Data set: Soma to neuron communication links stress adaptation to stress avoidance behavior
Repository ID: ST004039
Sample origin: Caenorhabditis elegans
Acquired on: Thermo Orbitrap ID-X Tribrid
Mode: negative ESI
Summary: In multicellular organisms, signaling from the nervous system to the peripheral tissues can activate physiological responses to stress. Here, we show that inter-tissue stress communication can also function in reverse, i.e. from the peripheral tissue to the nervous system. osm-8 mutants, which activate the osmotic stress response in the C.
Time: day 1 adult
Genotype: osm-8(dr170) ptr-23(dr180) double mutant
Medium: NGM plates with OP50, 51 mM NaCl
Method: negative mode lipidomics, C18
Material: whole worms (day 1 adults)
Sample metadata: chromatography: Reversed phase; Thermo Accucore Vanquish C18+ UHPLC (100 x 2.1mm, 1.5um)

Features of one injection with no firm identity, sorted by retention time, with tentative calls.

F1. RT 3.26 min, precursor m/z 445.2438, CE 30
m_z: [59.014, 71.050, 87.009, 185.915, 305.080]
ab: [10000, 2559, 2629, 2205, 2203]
assignment: ["C2H3O2-", "C4H7O-", "C3H3O3-", null, null]
Result: Best ion formula, uncertain: C22H37O9-. The spectrum may be mixed.

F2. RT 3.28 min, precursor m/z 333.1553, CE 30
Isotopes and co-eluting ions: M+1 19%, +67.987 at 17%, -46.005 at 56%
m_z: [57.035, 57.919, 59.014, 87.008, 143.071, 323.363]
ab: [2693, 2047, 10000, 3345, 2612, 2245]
assignment: ["C3H5O-", null, "C2H3O2-", "C3H3O3-", "C7H11O3- (C8H14O5 lost)", null]
Result: Ion formula C15H25O8-; adduct and structure open. This scan alone may not settle the call.

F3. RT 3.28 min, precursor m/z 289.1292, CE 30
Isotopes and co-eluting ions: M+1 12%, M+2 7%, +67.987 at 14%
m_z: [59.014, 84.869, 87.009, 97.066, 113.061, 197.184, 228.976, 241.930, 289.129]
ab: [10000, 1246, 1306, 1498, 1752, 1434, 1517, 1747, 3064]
assignment: ["C2H3O2-", null, "C3H3O3-", "C6H9O- (C7H12O6 lost)", "C6H9O2- (C7H12O5 lost)", null, null, null, "C13H21O7- (precursor)"]
Result: Best ion formula, uncertain: C13H21O7-.

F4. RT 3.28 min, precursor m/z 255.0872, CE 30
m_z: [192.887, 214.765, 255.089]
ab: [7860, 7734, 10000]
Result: Ion formula C12H15O6-; adduct and structure open. This scan alone may not settle the call. The spectrum may be mixed.

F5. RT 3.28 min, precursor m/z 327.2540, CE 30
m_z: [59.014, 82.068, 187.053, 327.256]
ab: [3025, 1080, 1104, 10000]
assignment: ["C2H3O2-", null, null, "C19H35O4- (precursor)"]
Result: Best ion formula, uncertain: C19H35O4-. The spectrum may be mixed.

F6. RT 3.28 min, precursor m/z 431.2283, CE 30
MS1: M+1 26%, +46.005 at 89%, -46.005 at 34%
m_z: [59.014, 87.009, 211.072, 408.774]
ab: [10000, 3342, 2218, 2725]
assignment: ["C2H3O2-", "C3H3O3-", null, null]
Result: Best ion formula, uncertain: C21H35O9-.

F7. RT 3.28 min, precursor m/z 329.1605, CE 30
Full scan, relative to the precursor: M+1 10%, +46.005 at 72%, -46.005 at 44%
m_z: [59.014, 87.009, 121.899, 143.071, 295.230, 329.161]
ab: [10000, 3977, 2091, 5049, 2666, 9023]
assignment: ["C2H3O2-", "C3H3O3-", null, "C7H11O3- (C9H14O4 lost)", null, "C16H25O7- (precursor)"]
Result: Best ion formula, uncertain: C16H25O7-. This scan alone may not settle the call.

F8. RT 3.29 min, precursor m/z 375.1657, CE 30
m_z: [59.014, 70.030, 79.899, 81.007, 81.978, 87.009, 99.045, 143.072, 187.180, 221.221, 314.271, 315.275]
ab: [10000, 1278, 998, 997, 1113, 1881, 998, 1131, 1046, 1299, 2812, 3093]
assignment: ["C2H3O2-", null, null, null, null, "C3H3O3-", "C5H7O2-", "C7H11O3-", null, null, null, null]
Result: Ion formula C17H27O9-; adduct and structure open. This scan alone may not settle the call. The spectrum may be mixed.

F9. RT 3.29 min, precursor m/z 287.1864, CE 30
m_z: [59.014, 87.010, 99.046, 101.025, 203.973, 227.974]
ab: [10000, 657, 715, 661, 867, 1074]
assignment: ["C2H3O2-", "C3H3O3-", "C5H7O2- (C10H20O3 lost)", "C4H5O3- (C11H22O2 lost)", null, null]
Result: Best ion formula, uncertain: C15H27O5-. This scan alone may not settle the call. The spectrum may be mixed.

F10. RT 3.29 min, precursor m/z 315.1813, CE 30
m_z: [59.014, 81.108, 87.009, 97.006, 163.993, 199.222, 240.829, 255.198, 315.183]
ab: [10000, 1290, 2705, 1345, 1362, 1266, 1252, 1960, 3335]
assignment: ["C2H3O2-", null, "C3H3O3-", null, null, null, null, null, "C16H27O6- (precursor)"]
Result: Ion formula C16H27O6-; adduct and structure open. This scan alone may not settle the call. The spectrum may be mixed.

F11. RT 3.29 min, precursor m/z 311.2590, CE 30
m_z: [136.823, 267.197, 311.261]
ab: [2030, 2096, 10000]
assignment: [null, "C16H27O3- (C3H8 lost)", "C19H35O3- (precursor)"]
Result: Best ion formula, uncertain: C19H35O3-. This scan alone may not settle the call. The spectrum may be mixed.

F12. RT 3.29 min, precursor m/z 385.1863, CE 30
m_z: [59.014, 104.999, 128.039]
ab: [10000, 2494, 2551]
assignment: ["C2H3O2-", null, null]
Result: Best ion formula, uncertain: C19H29O8-. The spectrum may be mixed.

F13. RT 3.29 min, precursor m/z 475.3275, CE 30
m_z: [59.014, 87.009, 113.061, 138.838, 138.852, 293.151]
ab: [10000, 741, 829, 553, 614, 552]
assignment: ["C2H3O2-", "C3H3O3-", "C6H9O2-", null, null, null]
Result: Best ion formula, uncertain: C25H47O8-. This scan alone may not settle the call. The spectrum may be mixed.

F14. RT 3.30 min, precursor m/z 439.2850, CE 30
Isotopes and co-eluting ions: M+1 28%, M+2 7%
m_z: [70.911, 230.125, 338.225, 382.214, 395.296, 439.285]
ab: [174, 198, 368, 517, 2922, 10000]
assignment: [null, null, "C23H30O2-•", null, "C27H39O2- (CO2 lost)", "C28H39O4- (precursor)"]
Result: Ion C28H39O4-, likely [M-H]- of C28H40O4; structure open.

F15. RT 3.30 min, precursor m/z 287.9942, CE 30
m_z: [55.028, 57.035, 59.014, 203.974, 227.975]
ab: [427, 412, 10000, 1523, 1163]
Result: Precursor loses C2H4O2 to 227.975. Candidate ion formulas, none certain: C10H8Cl2N3O3- 0.30.

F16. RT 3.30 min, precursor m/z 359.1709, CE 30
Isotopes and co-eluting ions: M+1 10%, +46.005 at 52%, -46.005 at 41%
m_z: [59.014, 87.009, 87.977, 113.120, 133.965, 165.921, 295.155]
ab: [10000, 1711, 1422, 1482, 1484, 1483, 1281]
assignment: ["C2H3O2-", "C3H3O3-", null, null, null, null, "C16H23O5- (CH2O2 + H2O lost)"]
Result: Ion formula C17H27O8-; adduct and structure open. This scan alone may not settle the call.

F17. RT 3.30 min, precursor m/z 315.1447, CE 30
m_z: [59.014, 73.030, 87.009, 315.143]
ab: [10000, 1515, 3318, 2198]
assignment: ["C2H3O2-", "C3H5O2-", "C3H3O3-", "C15H23O7- (precursor)"]
Result: Best ion formula, uncertain: C15H23O7-. The spectrum may be mixed.

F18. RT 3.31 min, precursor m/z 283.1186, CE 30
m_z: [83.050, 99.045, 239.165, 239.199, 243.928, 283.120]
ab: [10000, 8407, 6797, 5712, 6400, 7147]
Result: Best ion formula, uncertain: C14H19O6-. The spectrum may be mixed.

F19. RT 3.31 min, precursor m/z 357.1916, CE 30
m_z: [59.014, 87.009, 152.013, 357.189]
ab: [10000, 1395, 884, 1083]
assignment: ["C2H3O2-", "C3H3O3-", null, "C18H29O7- (precursor)"]
Result: Best ion formula, uncertain: C18H29O7-. The spectrum may be mixed.

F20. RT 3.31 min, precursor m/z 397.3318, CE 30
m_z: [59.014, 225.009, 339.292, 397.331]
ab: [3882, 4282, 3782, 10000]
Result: Ion C24H45O4-, likely [M-H]- of C24H46O4; structure open. The spectrum may be mixed.

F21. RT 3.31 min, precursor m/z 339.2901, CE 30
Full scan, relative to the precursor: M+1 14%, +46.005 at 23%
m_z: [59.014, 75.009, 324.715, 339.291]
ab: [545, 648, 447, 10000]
assignment: ["C2H3O2-", "C2H3O3-", null, "C21H39O3- (precursor)"]
Result: Best ion formula, uncertain: C21H39O3-. This scan alone may not settle the call.

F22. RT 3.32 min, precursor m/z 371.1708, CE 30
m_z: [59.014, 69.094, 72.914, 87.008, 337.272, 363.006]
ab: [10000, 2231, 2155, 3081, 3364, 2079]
assignment: ["C2H3O2-", null, null, "C3H3O3-", null, null]
Result: Best ion formula, uncertain: C18H27O8-. This scan alone may not settle the call. The spectrum may be mixed.

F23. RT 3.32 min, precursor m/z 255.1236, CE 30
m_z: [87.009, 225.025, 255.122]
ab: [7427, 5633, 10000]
assignment: ["C3H3O3- (C10H16O2 lost)", null, "C13H19O5- (precursor)"]
Result: Best ion formula, uncertain: C13H19O5-. This scan alone may not settle the call. The spectrum may be mixed.

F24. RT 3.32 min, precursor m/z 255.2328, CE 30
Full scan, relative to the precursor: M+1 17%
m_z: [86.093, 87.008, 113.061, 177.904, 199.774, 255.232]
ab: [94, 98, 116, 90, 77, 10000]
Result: Best ion formula, uncertain: C16H31O2-. This scan alone may not settle the call.

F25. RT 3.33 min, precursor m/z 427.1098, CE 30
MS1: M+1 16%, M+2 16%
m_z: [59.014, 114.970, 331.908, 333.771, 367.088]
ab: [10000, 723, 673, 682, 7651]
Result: Candidate ion formulas, none certain: C15H23O14- 0.26.

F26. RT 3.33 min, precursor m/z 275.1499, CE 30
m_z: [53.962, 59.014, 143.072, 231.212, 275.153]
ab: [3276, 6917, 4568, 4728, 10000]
assignment: [null, "C2H3O2-", "C7H11O3- (C6H12O3 lost)", null, "C13H23O6- (precursor)"]
Result: Best ion formula, uncertain: C13H23O6-. The spectrum may be mixed.

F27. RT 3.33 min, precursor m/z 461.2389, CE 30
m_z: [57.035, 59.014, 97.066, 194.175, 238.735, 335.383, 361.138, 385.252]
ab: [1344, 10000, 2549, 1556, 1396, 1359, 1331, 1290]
assignment: ["C3H5O-", "C2H3O2-", "C6H9O-", null, null, null, null, null]
Result: Best ion formula, uncertain: C22H37O10-. The spectrum may be mixed.

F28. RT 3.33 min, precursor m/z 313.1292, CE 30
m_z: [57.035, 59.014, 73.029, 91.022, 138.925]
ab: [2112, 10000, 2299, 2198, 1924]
assignment: ["C3H5O-", "C2H3O2-", "C3H5O2-", null, null]
Result: Ion formula C15H21O7-; adduct and structure open. This scan alone may not settle the call. The spectrum may be mixed.

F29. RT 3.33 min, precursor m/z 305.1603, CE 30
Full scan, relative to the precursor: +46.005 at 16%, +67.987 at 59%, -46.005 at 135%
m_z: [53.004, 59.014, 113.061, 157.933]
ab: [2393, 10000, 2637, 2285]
assignment: ["C3HO-", "C2H3O2-", "C6H9O2- (C8H16O5 lost)", null]
Result: Best ion formula, uncertain: C14H25O7-.
